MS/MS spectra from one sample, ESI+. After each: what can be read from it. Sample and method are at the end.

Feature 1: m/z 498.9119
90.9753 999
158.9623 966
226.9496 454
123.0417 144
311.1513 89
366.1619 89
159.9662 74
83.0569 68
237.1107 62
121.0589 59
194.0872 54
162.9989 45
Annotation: Likely inorganic or metal-containing ion. Observed at 783 s.

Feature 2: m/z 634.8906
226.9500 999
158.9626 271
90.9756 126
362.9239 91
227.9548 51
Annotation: Likely inorganic or metal-containing ion. Observed at 792 s.

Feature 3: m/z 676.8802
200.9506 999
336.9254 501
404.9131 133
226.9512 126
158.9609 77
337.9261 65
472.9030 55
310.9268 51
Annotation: Likely inorganic or metal-containing ion. Observed at 793 s.

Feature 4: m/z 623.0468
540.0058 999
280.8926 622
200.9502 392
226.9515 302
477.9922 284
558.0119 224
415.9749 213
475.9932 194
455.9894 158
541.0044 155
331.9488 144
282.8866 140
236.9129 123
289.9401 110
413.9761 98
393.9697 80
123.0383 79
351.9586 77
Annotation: Likely inorganic or metal-containing ion. Observed at 796 s.

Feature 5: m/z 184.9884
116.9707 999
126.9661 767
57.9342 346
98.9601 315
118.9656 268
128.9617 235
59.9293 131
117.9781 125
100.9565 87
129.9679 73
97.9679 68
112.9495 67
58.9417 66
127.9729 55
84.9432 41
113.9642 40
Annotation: Likely inorganic or metal-containing ion. Observed at 799 s.

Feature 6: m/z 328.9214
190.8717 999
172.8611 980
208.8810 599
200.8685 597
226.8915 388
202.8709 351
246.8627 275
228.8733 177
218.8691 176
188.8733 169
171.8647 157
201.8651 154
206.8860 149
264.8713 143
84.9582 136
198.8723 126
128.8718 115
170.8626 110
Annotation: Likely inorganic or metal-containing ion. Observed at 809 s.

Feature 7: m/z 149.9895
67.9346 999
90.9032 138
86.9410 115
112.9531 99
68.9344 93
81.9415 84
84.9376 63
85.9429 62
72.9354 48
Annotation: Likely inorganic or metal-containing ion. Observed at 812 s.

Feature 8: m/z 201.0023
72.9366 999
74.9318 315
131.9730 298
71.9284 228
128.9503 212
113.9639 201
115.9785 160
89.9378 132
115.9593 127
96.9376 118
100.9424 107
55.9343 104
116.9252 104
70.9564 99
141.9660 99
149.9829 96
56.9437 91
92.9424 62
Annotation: Likely inorganic or metal-containing ion. Observed at 812 s.

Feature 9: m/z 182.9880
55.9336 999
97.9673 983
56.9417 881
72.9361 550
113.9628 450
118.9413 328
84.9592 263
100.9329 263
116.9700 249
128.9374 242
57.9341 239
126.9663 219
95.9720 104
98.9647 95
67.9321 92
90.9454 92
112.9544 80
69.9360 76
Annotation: Likely inorganic or metal-containing ion. Observed at 814 s.

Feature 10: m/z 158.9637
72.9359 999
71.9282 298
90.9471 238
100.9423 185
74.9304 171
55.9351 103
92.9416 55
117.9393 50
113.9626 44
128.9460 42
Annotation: Likely inorganic or metal-containing ion. Observed at 817 s.

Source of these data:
Organism or sample type: Homo sapiens
Instrument: maXis
Material: feces
Clinical group: healthy
Data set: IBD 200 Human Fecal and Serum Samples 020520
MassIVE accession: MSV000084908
